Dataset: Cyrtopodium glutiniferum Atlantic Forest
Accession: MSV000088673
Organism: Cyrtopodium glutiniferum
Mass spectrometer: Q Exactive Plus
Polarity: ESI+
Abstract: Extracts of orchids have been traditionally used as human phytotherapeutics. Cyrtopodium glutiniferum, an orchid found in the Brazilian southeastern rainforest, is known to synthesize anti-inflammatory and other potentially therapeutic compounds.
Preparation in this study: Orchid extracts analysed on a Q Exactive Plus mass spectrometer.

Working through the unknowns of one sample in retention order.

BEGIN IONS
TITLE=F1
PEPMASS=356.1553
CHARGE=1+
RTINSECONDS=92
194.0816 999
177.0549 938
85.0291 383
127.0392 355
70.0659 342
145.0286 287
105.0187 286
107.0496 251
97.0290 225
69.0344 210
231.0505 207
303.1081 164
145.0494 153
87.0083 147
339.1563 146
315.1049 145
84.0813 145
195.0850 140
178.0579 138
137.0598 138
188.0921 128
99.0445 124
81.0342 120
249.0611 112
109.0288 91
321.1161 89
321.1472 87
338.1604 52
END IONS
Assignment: Ion formula probably C13H26NO10+.
Peak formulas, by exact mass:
  303.1081 C13H19O8+
  194.0816 C10H12NO3+
  188.0921 C8H14NO4+
  177.0549 C10H9O3+
  145.0494 C6H9O4+
  145.0286 C9H5O2+
  137.0598 C8H9O2+
  127.0392 C6H7O3+
  109.0288 C6H5O2+
  107.0496 C7H7O+
  105.0187 C3H5O4+
  99.0445 C5H7O2+
  97.0290 C5H5O2+
  87.0083 C3H3O3+
  85.0291 C4H5O2+
  84.0813 C5H10N+
  81.0342 C5H5O+
  70.0659 C4H8N+
  69.0344 C4H5O+

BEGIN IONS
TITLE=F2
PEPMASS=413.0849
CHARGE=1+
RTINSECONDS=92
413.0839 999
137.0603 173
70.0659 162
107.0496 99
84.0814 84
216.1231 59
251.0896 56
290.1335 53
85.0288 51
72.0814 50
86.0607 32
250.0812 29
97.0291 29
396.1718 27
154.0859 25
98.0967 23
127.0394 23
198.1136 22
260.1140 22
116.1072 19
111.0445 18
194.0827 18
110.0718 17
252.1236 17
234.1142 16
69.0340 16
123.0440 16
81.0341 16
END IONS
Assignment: By mass alone: 137.0603 C8H9O2+, 127.0394 C6H7O3+, 116.1072 C6H14NO+, 111.0445 C6H7O2+, 110.0718 C5H8N3+, 107.0496 C7H7O+, 98.0967 C6H12N+, 97.0291 C5H5O2+, 86.0607 C4H8NO+, 85.0288 C4H5O2+, 84.0814 C5H10N+, 81.0341 C5H5O+, 72.0814 C4H10N+, 69.0340 C4H5O+.

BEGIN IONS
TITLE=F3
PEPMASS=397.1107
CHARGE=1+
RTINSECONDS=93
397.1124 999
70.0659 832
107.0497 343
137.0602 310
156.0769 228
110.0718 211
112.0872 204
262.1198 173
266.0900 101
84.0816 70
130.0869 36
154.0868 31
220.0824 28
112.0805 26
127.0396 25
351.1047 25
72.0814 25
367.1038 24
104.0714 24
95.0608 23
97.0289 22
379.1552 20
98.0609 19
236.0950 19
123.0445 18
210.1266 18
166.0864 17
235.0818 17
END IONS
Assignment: Tentative formulas, best first: C14H17N6O8+ (score 0.76, explains 85%). Top candidate: [M+H]+ of C14H16N6O8. Assuming C14H17N6O8+: peaks explained: 266.0900 C10H12N5O4+, 262.1198 C13H16N3O3+, 156.0769 C6H10N3O2+, 137.0602 C8H9O2+, 130.0869 C6H12NO2+, 112.0872 C5H10N3+, 110.0718 C5H8N3+, 107.0497 C7H7O+, 84.0816 C5H10N+, 70.0659 C4H8N+.

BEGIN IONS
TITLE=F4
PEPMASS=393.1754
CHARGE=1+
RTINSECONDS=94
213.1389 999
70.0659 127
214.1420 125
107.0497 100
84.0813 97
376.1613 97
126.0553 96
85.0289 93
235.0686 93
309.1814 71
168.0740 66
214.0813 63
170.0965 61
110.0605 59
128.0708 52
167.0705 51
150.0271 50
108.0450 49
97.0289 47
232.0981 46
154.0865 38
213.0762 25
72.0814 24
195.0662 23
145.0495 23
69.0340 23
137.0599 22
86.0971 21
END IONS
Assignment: By mass alone: 128.0708 C6H10NO2+, 126.0553 C6H8NO2+, 110.0605 C6H8NO+, 107.0497 C7H7O+, 85.0289 C4H5O2+, 84.0813 C5H10N+, 70.0659 C4H8N+.

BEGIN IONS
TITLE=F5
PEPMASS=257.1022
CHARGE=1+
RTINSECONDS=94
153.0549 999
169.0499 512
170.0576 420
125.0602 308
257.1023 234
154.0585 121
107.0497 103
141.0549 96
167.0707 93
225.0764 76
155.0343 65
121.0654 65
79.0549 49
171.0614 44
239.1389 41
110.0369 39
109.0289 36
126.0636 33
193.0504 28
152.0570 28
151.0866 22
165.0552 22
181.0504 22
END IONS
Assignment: Likely formula C12H16O6 ([M+H]+, ion C12H17O6+).
Peak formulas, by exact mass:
  257.1023 precursor
  225.0764 C11H13O5+
  170.0576 C8H10O4+•
  169.0499 C8H9O4+
  167.0707 C9H11O3+
  155.0343 C7H7O4+
  153.0549 C8H9O3+
  141.0549 C7H9O3+
  125.0602 C7H9O2+
  121.0654 C8H9O+
  107.0497 C7H7O+
  79.0549 C6H7+

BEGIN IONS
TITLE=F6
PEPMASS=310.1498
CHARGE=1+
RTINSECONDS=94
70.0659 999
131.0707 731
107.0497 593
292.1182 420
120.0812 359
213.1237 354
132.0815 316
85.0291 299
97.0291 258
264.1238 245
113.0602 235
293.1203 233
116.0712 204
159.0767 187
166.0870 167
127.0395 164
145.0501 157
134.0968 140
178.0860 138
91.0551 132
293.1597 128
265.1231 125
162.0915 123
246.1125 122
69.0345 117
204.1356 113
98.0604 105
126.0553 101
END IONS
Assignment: Ion formula probably C12H24NO8+.
Peak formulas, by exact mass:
  178.0860 C10H12NO2+
  166.0870 C9H12NO2+
  162.0915 C10H12NO+
  145.0501 C6H9O4+
  131.0707 C6H11O3+
  127.0395 C6H7O3+
  113.0602 C6H9O2+
  107.0497 C7H7O+
  97.0291 C5H5O2+
  91.0551 C7H7+
  85.0291 C4H5O2+
  69.0345 C4H5O+

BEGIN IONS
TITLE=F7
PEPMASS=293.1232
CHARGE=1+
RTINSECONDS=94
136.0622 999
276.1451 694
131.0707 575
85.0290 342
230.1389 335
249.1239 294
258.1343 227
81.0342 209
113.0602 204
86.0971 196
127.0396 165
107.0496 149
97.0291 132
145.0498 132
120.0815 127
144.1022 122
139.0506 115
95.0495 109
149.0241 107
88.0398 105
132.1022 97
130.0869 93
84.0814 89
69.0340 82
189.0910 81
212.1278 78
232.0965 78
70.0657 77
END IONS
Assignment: Losses from the precursor: C6H10O5 to 131.0707, C6H12O6 to 113.0602. By mass alone: 145.0498 C6H9O4+, 144.1022 C7H14NO2+, 139.0506 C6H7N2O2+, 136.0622 C5H6N5+, 132.1022 C6H14NO2+, 131.0707 C6H11O3+, 130.0869 C6H12NO2+, 127.0396 C6H7O3+, 120.0815 C8H10N+, 113.0602 C6H9O2+, 97.0291 C5H5O2+, 95.0495 C6H7O+, 88.0398 C3H6NO2+, 86.0971 C5H12N+, 85.0290 C4H5O2+, 84.0814 C5H10N+, 81.0342 C5H5O+, 70.0657 C4H8N+, 69.0340 C4H5O+.

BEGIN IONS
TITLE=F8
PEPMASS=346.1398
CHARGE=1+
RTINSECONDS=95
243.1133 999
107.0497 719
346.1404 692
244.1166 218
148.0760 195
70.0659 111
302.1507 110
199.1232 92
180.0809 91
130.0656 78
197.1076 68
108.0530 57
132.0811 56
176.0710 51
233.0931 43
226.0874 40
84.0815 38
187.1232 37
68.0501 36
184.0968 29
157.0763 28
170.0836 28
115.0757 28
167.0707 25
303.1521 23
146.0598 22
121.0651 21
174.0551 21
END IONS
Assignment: Losses from the precursor: CO2 to 302.1507. Tentative formulas, best first: C17H20N3O5+ (score 0.54, explains 81%). Top candidate: [M+H]+ of C17H19N3O5. Assuming C17H20N3O5+: fragment formulas: 302.1507 C16H20N3O3+, 243.1133 C14H15N2O2+, 233.0931 C12H13N2O3+, 226.0874 C14H12NO2+, 199.1232 C13H15N2+, 197.1076 C13H13N2+, 180.0809 C13H10N+, 176.0710 C10H10NO2+, 148.0760 C9H10NO+, 132.0811 C9H10N+, 130.0656 C9H8N+, 107.0497 C7H7O+, 70.0659 C4H8N+.

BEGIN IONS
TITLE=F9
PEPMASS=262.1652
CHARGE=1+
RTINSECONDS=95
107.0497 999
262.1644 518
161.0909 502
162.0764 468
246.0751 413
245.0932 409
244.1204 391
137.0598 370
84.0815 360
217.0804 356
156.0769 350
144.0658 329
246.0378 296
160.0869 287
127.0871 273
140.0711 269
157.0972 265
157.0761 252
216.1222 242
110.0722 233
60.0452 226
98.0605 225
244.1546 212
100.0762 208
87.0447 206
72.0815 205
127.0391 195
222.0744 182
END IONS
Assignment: Losses from the precursor: H2O to 244.1546. By mass alone: 144.0658 C6H10NO3+, 127.0871 C6H11N2O+, 110.0722 C5H8N3+, 100.0762 C5H10NO+, 98.0605 C5H8NO+, 87.0447 C4H7O2+, 84.0815 C5H10N+, 72.0815 C4H10N+.

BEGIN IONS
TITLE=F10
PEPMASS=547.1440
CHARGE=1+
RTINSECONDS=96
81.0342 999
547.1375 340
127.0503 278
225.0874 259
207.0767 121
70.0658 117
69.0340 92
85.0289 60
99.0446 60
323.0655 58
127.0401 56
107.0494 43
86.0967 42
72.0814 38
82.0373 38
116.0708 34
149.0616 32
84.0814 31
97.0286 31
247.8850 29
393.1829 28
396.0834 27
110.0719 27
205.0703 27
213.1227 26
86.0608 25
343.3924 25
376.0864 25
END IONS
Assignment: [M+H]+ of C20H27N4O12P; best candidate, uncertain: Cc1cn(C2CC(O)C(COP(=O)(O)OC3CC(n4cc(C)c(=O)[nH]c4=O)OC3CO)O2)c(=O)[nH]c1=O.
Peak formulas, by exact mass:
  323.0655 C10H16N2O8P+
  225.0874 C10H13N2O4+
  207.0767 C10H11N2O3+
  127.0503 C5H7N2O2+
  127.0401 C6H7O3+
  99.0446 C5H7O2+
  86.0967 C5H12N+
  85.0289 C4H5O2+
  81.0342 C5H5O+
  70.0658 C4H8N+
  69.0340 C4H5O+

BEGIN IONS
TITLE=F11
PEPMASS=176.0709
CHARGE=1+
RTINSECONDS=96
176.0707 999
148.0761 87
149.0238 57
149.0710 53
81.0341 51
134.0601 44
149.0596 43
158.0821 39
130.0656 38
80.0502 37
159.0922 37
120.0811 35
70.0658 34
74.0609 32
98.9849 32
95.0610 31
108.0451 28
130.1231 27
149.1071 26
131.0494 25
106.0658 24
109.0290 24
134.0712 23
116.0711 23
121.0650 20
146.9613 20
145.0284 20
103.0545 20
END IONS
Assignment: Composition C10H10NO2+; not identified further. This scan alone may not settle the call.
Peak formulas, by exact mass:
  176.0707 precursor
  149.0596 C9H9O2+
  148.0761 C9H10NO+
  145.0284 C9H5O2+
  134.0601 C8H8NO+
  131.0494 C9H7O+
  130.0656 C9H8N+
  121.0650 C8H9O+
  120.0811 C8H10N+
  109.0290 C6H5O2+
  108.0451 C6H6NO+
  106.0658 C7H8N+
  103.0545 C8H7+
  81.0341 C5H5O+
  80.0502 C5H6N+

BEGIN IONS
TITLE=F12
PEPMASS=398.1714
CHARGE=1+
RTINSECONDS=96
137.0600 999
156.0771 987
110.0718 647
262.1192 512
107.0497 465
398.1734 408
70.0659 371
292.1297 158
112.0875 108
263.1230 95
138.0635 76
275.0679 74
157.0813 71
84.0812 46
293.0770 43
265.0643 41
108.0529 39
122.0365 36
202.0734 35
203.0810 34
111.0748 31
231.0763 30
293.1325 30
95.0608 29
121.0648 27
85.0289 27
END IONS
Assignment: Likely formula C21H23N3O5 ([M+H]+, ion C21H24N3O5+).
Peak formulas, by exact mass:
  398.1734 precursor
  292.1297 C14H18N3O4+
  275.0679 C13H11N2O5+
  262.1192 C13H16N3O3+
  156.0771 C6H10N3O2+
  137.0600 C8H9O2+
  112.0875 C5H10N3+
  110.0718 C5H8N3+
  107.0497 C7H7O+
  84.0812 C5H10N+
  70.0659 C4H8N+

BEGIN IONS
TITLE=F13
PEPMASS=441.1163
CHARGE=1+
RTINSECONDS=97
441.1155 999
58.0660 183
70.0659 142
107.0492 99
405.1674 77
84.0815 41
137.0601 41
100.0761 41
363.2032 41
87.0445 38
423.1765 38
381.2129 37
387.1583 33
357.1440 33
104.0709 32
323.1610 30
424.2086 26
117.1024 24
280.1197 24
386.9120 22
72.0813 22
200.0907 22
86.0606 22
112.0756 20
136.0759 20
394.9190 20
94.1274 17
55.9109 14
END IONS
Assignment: By mass alone: 136.0759 C8H10NO+, 117.1024 C5H13N2O+, 107.0492 C7H7O+, 104.0709 C4H10NO2+, 100.0761 C5H10NO+, 87.0445 C4H7O2+, 86.0606 C4H8NO+, 84.0815 C5H10N+, 72.0813 C4H10N+, 70.0659 C4H8N+.

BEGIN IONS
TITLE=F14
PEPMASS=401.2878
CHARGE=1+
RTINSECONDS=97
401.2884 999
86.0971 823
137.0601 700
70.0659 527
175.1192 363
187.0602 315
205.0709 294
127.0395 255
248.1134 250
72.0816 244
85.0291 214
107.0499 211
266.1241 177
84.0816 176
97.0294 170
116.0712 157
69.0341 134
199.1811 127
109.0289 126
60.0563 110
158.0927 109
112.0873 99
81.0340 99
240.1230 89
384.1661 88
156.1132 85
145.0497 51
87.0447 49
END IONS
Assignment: Tentatively isoleucylleucylarginine, CCC(C)C(N)C(=O)NC(CC(C)C)C(=O)NC(CCCN=C(N)N)C(=O)O or a related isomer (C18H36N6O4, [M+H]+).
Peak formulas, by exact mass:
  401.2884 precursor
  240.1230 C10H16N4O3+•
  199.1811 C11H23N2O+
  187.0602 C6H9N3O4+•
  175.1192 C6H15N4O2+
  158.0927 C6H12N3O2+
  156.1132 C7H14N3O+
  145.0497 C6H9O4+
  137.0601 C8H9O2+
  127.0395 C6H7O3+
  116.0712 C5H10NO2+
  112.0873 C5H10N3+
  109.0289 C6H5O2+
  107.0499 C7H7O+
  97.0294 C5H5O2+
  87.0447 C4H7O2+
  86.0971 C5H12N+
  85.0291 C4H5O2+
  84.0816 C5H10N+
  81.0340 C5H5O+
  72.0816 C4H10N+
  70.0659 C4H8N+
  69.0341 C4H5O+
Possible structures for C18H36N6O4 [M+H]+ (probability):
  0.14 leucylisoleucylarginine, CCC(C)C(NC(=O)C(N)CC(C)C)C(=O)NC(CCCN=C(N)N)C(=O)O
  0.06 leucylleucylarginine, CC(C)CC(N)C(=O)NC(CC(C)C)C(=O)NC(CCCN=C(N)N)C(=O)O
  0.04 isoleucylleucylarginine, CCC(C)C(N)C(=O)NC(CC(C)C)C(=O)NC(CCCN=C(N)N)C(=O)O
  0.76 none of these

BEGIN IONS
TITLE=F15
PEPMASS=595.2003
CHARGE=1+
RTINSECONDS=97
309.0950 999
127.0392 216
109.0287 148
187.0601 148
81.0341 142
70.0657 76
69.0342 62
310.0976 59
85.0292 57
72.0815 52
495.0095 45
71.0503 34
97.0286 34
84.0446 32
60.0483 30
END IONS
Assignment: Likely formula C13H18O7 ([2M+Na]+, ion C26H36NaO14+). Another ion of the same compound would help confirm this.
Peak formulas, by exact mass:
  309.0950 C13H18NaO7+
  187.0601 C8H11O5+
  127.0392 C6H7O3+
  109.0287 C6H5O2+
  85.0292 C4H5O2+
  81.0341 C5H5O+
  69.0342 C4H5O+

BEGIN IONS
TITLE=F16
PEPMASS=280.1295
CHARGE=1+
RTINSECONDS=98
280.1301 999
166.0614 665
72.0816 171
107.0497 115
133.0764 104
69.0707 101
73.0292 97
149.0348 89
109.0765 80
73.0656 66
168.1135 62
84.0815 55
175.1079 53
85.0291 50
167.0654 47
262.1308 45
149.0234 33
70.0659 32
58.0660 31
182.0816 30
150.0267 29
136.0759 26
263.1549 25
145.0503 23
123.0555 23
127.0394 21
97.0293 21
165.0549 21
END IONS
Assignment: Ion formula probably C13H18N3O4+.
Peak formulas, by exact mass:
  280.1301 precursor
  182.0816 C9H12NO3+
  175.1079 C7H15N2O3+
  168.1135 C8H14N3O+
  166.0614 C7H8N3O2+
  149.0348 C7H5N2O2+
  149.0234 C8H5O3+
  133.0764 C8H9N2+
  109.0765 C6H9N2+
  107.0497 C7H7O+
  85.0291 C4H5O2+
  84.0815 C5H10N+
  73.0656 C4H9O+
  73.0292 C3H5O2+
  72.0816 C4H10N+
  70.0659 C4H8N+
  69.0707 C5H9+
  58.0660 C3H8N+

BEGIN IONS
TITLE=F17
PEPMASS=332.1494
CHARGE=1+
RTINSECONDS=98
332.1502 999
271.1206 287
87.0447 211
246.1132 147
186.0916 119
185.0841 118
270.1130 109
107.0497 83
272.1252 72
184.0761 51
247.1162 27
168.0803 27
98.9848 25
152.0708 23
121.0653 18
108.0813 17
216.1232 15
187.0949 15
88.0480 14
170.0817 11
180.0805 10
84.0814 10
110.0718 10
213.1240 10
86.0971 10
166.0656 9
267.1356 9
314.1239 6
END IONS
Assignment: Losses from the precursor: C6H10O4 to 186.0916. By mass alone: 152.0708 C8H10NO2+, 121.0653 C8H9O+, 108.0813 C7H10N+, 107.0497 C7H7O+, 87.0447 C4H7O2+.

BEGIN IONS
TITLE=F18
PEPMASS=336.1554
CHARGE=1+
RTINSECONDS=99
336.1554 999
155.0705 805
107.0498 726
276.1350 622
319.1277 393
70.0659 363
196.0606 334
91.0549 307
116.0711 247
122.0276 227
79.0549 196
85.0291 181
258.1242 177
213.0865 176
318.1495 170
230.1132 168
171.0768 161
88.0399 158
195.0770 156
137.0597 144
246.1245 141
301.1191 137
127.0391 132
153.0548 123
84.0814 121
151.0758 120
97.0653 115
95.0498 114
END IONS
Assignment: Ion formula probably C16H22N3O5+.
Peak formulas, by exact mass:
  336.1554 precursor
  301.1191 C16H17N2O4+
  276.1350 C14H18N3O3+
  258.1242 C14H16N3O2+
  246.1245 C13H16N3O2+
  196.0606 C9H10NO4+
  195.0770 C9H11N2O3+
  171.0768 C7H11N2O3+
  155.0705 C8H11O3+
  153.0548 C8H9O3+
  151.0758 C9H11O2+
  137.0597 C8H9O2+
  127.0391 C6H7O3+
  116.0711 C5H10NO2+
  107.0498 C7H7O+
  97.0653 C6H9O+
  95.0498 C6H7O+
  91.0549 C7H7+
  88.0399 C3H6NO2+
  85.0291 C4H5O2+
  84.0814 C5H10N+
  79.0549 C6H7+
  70.0659 C4H8N+

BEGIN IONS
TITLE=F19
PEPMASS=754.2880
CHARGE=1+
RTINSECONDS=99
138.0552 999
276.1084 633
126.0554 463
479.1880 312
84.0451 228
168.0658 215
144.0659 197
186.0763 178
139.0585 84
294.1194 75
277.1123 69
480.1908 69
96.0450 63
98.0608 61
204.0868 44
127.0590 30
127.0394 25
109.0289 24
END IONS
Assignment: Tentatively CC(=O)NC1C(OC2C(CO)OC(O)C(NC(C)=O)C2OC(C)C(=O)O)OC(CO)C(OC2OC(CO)C(O)C(OC(C)C(=O)O)C2NC(C)=O)C1O or a related isomer (C30H49N3O20, [M+H-H2O]+).
Peak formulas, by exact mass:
  479.1880 C19H31N2O12+
  294.1194 C11H20NO8+
  276.1084 C11H18NO7+
  204.0868 C8H14NO5+
  186.0763 C8H12NO4+
  168.0658 C8H10NO3+
  144.0659 C6H10NO3+
  138.0552 C7H8NO2+
  126.0554 C6H8NO2+
  98.0608 C5H8NO+
  96.0450 C5H6NO+
  84.0451 C4H6NO+
Possible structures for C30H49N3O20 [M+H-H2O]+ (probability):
  0.12 CC(=O)NC1C(OC2C(CO)OC(O)C(NC(C)=O)C2OC(C)C(=O)O)OC(CO)C(OC2OC(CO)C(O)C(OC(C)C(=O)O)C2NC(C)=O)C1O
  0.88 none of these
